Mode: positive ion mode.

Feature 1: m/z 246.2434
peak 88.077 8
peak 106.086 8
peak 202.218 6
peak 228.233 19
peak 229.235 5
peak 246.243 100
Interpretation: Composition C14H32NO2+; not identified further. A better scan would help confirm this. RT 5.1 min.
Peak formulas, by exact mass: 246.243: precursor; 228.233: C14H30NO+

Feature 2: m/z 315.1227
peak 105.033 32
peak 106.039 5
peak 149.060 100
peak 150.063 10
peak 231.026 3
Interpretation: Tentatively Diethylene glycol dibenzoate, O=C(OCCOCCOC(=O)c1ccccc1)c1ccccc1 (C18H18O5, [M+H]+). RT 5.7 min.
Peak formulas, by exact mass: 149.060: C9H9O2+; 105.033: C7H5O+
Ranked candidates for C18H18O5 [M+H]+: 69% Diethylene glycol dibenzoate, O=C(OCCOCCOC(=O)c1ccccc1)c1ccccc1; 31% not listed

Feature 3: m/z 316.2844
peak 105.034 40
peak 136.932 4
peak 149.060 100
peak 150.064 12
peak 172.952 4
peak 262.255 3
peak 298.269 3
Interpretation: Best ion formula, uncertain: C18H38NO3+. RT 6.2 min.

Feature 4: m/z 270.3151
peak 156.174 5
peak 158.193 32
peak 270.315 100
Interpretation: Composition C18H40N+; not identified further. A better scan would help confirm this. RT 6.7 min.

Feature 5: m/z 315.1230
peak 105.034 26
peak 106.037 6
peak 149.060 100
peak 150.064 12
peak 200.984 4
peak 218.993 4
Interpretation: Tentatively Diethylene glycol dibenzoate, O=C(OCCOCCOC(=O)c1ccccc1)c1ccccc1 (C18H18O5, [M+H]+). RT 7.1 min.
Peak formulas, by exact mass: 149.060: C9H9O2+; 105.034: C7H5O+
Ranked candidates for C18H18O5 [M+H]+: 69% Diethylene glycol dibenzoate, O=C(OCCOCCOC(=O)c1ccccc1)c1ccccc1; 31% not listed

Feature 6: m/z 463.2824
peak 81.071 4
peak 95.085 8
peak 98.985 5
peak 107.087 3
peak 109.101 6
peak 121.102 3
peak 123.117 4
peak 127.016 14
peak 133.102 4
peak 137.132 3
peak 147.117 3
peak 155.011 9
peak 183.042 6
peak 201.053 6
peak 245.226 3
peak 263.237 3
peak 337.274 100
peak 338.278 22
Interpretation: Tentatively CCCCCC=CCC=CCCCCCCCC(=O)OCC(O)COP(=O)(O)OCC or a related isomer (C23H43O7P, [M+H]+). Likely class: Glycerophospholipids. RT 7.5 min.
Peak formulas, by exact mass: 337.274: C21H37O3+; 201.053: C5H14O6P+; 183.042: C5H12O5P+; 155.011: C3H8O5P+; 127.016: C2H8O4P+; 109.101: C8H13+; 98.985: H4O4P+; 95.085: C7H11+
Ranked candidates for C23H43O7P [M+H]+: 41% CCCCCC=CCC=CCCCCCCCC(=O)OCC(O)COP(=O)(O)OCC; 5% CCCCCC=CCC=CCCCCCCCC(=O)OC(CO)COP(=O)(O)OCC (in silico); 54% not listed

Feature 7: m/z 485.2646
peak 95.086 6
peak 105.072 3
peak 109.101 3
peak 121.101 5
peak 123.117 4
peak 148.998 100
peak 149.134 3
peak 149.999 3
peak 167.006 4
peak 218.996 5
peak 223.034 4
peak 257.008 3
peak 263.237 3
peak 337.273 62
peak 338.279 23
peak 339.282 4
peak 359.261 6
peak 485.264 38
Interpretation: Tentatively CCCCCC=CCC=CCCCCCCCC(=O)OCC(O)COP(=O)(O)OCC or a related isomer (C23H43O7P, [M+Na]+). Likely class: Glycerophospholipids. RT 7.5 min.
Peak formulas, by exact mass: 485.264: precursor; 337.273: C21H37O3+; 148.998: C2H7NaO4P+; 123.117: C9H15+; 121.101: C9H13+; 95.086: C7H11+
Ranked candidates for C23H43O7P [M+Na]+: 35% CCCCCC=CCC=CCCCCCCCC(=O)OCC(O)COP(=O)(O)OCC; 7% CCCCCC=CCC=CCCCCCCCC(=O)OCC(O)COP(=O)(OC)OC (in silico); 58% not listed

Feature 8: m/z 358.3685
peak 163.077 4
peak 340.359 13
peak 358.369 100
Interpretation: Composition C22H48NO2+; not identified further. A better scan would help confirm this. RT 7.8 min.
Peak formulas, by exact mass: 358.369: precursor; 340.359: C22H46NO+

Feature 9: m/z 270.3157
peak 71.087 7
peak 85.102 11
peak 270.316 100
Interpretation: Composition C18H40N+; not identified further. Likely class: Organonitrogen compounds. A better scan would help confirm this. RT 7.8 min.
Peak formulas, by exact mass: 270.316: precursor; 85.102: C6H13+

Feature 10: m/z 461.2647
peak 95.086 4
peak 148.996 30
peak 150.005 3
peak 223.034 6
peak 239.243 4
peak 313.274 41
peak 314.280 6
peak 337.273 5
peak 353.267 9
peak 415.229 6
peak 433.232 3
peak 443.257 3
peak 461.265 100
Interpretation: Tentatively CCCCCCCCCCCCCCCC(=O)OCC(O)COP(=O)(O)OCC or a related isomer (C21H43O7P, [M+Na]+). RT 7.9 min.
Peak formulas, by exact mass: 461.265: precursor; 433.232: C19H39NaO7P+; 353.267: C19H38NaO4+; 313.274: C19H37O3+; 223.034: C5H13NaO6P+; 95.086: C7H11+
Ranked candidates for C21H43O7P [M+Na]+: 68% CCCCCCCCCCCCCCCC(=O)OCC(O)COP(=O)(O)OCC; 32% not listed

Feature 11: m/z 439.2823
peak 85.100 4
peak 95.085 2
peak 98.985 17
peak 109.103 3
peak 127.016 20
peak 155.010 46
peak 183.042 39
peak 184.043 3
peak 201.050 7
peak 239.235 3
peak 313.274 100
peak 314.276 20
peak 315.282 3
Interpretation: Tentatively CCCCCCCCCCCCCCCC(=O)OCC(O)COP(=O)(O)OCC or a related isomer (C21H43O7P, [M+H]+). RT 7.9 min.
Peak formulas, by exact mass: 313.274: C19H37O3+; 183.042: C5H12O5P+; 155.010: C3H8O5P+; 127.016: C2H8O4P+; 98.985: H4O4P+
Ranked candidates for C21H43O7P [M+H]+: 69% CCCCCCCCCCCCCCCC(=O)OCC(O)COP(=O)(O)OCC; 7% CCCCCCCCCCCCCCCC(=O)OCC(O)COP(=O)(OC)OC; 24% not listed

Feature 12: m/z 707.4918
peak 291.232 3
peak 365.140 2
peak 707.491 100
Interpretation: Ion C35H72NaO12+, likely [M+Na]+ of C35H72O12; structure open. Another ion of the same compound would help confirm this. RT 8.1 min.
Peak formulas, by exact mass: 707.491: precursor; 291.232: C19H31O2+

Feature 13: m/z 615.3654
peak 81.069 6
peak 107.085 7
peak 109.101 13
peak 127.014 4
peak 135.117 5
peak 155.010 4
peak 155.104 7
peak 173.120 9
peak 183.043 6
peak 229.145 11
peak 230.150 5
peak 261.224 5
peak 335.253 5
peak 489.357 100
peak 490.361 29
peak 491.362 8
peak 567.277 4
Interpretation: By mass alone: 107.085 C8H11+, 81.069 C6H9+. No confident formula. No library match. RT 8.4 min.

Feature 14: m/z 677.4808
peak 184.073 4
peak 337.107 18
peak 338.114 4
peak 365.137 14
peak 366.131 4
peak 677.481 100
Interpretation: Best ion formula, uncertain: C34H70NaO11+. Another ion of the same compound would help confirm this. RT 8.5 min.

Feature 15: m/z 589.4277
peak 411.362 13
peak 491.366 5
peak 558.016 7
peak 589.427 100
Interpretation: Best ion formula, uncertain: C30H62NaO9+. Another ion of the same compound would help confirm this. RT 8.5 min.

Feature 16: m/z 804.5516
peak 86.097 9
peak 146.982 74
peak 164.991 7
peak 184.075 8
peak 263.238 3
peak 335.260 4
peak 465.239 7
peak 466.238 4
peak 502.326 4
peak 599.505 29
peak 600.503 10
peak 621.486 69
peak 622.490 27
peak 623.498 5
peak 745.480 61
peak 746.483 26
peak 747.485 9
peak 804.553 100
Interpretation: Ion C44H80NNaO8P+, likely [M+Na]+ of C44H80NO8P; structure open. RT 9.3 min.
Peak formulas, by exact mass: 804.553: precursor; 745.480: C41H71NaO8P+; 599.505: C39H67O4+; 502.326: C24H50NNaO6P+; 465.239: C23H39NaO6P+; 263.238: C18H31O+; 146.982: C2H5NaO4P+; 86.097: C5H12N+

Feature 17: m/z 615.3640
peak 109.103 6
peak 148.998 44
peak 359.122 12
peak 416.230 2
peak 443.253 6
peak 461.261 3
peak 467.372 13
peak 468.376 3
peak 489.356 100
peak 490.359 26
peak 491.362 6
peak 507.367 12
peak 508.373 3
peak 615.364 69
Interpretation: Ion C30H57NaO9P+, likely [M+Na]+ of C30H57O9P; structure open. RT 9.3 min.
Peak formulas, by exact mass: 615.364: precursor; 507.367: C28H52NaO6+; 489.356: C28H50NaO5+; 467.372: C26H52NaO5+; 443.253: C21H41NaO6P+; 148.998: C2H7NaO4P+
Ranked candidates for C30H57O9P [M+Na]+: 20% CCCCCCCCCCCCCCCC(=O)OCC(COP(=O)(O)OCC)OC(=O)CCCCCCCC=O (in silico); 80% not listed

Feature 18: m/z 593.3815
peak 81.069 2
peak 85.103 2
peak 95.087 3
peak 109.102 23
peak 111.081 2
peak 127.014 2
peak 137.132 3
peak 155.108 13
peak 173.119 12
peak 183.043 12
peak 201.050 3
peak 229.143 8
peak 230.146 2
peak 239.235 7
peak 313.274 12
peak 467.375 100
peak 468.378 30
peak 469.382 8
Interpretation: Ion C30H58O9P+, likely [M+H]+ of C30H57O9P; structure open. Another ion of the same compound would help confirm this. RT 9.3 min.
Peak formulas, by exact mass: 467.375: C28H51O5+; 313.274: C19H37O3+; 229.143: C12H21O4+; 155.108: C9H15O2+; 109.102: C8H13+

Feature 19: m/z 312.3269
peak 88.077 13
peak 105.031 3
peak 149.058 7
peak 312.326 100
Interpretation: Ion C20H42NO+, likely [M+H]+ of C20H41NO; structure open. A better scan would help confirm this. RT 9.4 min.
Peak formulas, by exact mass: 312.326: precursor; 88.077: C4H10NO+

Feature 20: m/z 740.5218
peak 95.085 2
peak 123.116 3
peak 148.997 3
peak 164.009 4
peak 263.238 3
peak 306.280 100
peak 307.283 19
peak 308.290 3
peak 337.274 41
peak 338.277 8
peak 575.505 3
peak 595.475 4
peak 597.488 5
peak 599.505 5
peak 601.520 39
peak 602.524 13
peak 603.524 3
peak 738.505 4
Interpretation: Likely LNAPE 18:2/N-18:2, CCCCCC=CCC=CCCCCCCCC(=O)NCCOP(=O)(O)OCC(O)COC(=O)CCCCCCCC=CCC=CCCCCC or a close isomer (C41H74NO8P, [M+H]+). Likely class: Glycerophospholipids. RT 9.5 min.
Peak formulas, by exact mass: 601.520: C39H69O4+; 599.505: C39H67O4+; 595.475: C39H63O4+; 337.274: C21H37O3+; 306.280: C20H36NO+
Ranked candidates for C41H74NO8P [M+H]+: 76% LNAPE 18:2/N-18:2, CCCCCC=CCC=CCCCCCCCC(=O)NCCOP(=O)(O)OCC(O)COC(=O)CCCCCCCC=CCC=CCCCCC; 24% not listed

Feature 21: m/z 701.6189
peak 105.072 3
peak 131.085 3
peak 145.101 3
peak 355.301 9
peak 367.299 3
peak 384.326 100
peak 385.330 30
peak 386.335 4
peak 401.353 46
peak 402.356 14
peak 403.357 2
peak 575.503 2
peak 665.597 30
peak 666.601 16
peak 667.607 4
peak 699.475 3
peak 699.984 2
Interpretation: Best ion formula, uncertain: C44H81N2O4+. RT 9.6 min.
Peak formulas, by exact mass: 665.597: C44H77N2O2+; 401.353: C26H45N2O+; 384.326: C26H42NO+; 355.301: C25H39O+
Ranked candidates for C44H80N2O4 [M+H]+: 28% CCCCCCC(O)CCCCCCCCCCC(=O)NCc1cccc(CNC(=O)CCCCCCCCCCC(O)CCCCCC)c1; 17% CCCCCCC(O)CCCCCCCCCCC(=O)NCc1ccc(CNC(=O)CCCCCCCCCCC(O)CCCCCC)cc1; 3% CCCCCCCC(O)CCCCCCCCCC(=O)NCc1cccc(CNC(=O)CCCCCCCCCC(O)CCCCCCC)c1; 52% not listed

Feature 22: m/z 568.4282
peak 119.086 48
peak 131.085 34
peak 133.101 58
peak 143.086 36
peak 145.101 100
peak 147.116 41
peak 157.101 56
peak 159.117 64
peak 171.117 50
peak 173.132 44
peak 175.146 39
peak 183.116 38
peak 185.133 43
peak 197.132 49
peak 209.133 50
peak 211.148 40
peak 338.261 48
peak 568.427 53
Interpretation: By mass alone: 171.117 C13H15+, 159.117 C12H15+, 157.101 C12H13+, 145.101 C11H13+, 143.086 C11H11+, 133.101 C10H13+, 119.086 C9H11+. No confident formula. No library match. RT 9.7 min.

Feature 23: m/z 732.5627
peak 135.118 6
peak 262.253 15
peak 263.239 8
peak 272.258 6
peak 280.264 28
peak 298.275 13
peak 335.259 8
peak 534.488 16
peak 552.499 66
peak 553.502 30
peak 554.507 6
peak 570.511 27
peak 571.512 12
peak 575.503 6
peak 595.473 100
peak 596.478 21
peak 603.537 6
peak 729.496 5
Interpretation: Composition C40H78NO10+; not identified further. RT 9.7 min.
Peak formulas, by exact mass: 603.537: C39H71O4+; 575.503: C37H67O4+; 570.511: C34H68NO5+; 552.499: C34H66NO4+; 534.488: C34H64NO3+; 335.259: C21H35O3+; 298.275: C18H36NO2+; 280.264: C18H34NO+; 272.258: C16H34NO2+; 262.253: C18H32N+; 135.118: C10H15+

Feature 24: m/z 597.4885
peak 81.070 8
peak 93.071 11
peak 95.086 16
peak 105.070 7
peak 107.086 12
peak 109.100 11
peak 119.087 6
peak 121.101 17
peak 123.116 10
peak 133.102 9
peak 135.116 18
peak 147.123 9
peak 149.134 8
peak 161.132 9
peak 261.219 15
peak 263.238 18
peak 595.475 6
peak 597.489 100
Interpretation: Ion C39H65O4+, likely [M+H-H2O]+ of C39H66O5; structure open. RT 9.9 min.
Peak formulas, by exact mass: 597.489: precursor; 263.238: C18H31O+; 161.132: C12H17+; 133.102: C10H13+; 123.116: C9H15+; 121.101: C9H13+; 119.087: C9H11+; 107.086: C8H11+; 105.070: C8H9+; 95.086: C7H11+; 93.071: C7H9+; 81.070: C6H9+

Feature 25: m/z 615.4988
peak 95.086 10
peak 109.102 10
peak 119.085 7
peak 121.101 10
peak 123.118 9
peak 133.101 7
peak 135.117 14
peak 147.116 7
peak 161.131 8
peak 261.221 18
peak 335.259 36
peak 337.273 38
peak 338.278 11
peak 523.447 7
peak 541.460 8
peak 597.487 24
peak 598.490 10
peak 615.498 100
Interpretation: Composition C39H67O5+; not identified further. Likely class: Glycerolipids. RT 10.0 min.
Peak formulas, by exact mass: 615.498: precursor; 597.487: C39H65O4+; 335.259: C21H35O3+; 261.221: C18H29O+; 135.117: C10H15+; 133.101: C10H13+; 123.118: C9H15+; 121.101: C9H13+; 119.085: C9H11+; 109.102: C8H13+; 95.086: C7H11+

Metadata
Source given for the study: food metagenome
Mass spectrometer: maXis
Extract: ethanol-water (19:1)
Material: Squash_summer_yellow_raw
Setting: solid material, frozen
Food category: food_source_plant
Method: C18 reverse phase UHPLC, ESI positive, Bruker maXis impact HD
Study: GFOP - Food - Beverage - Data set 1
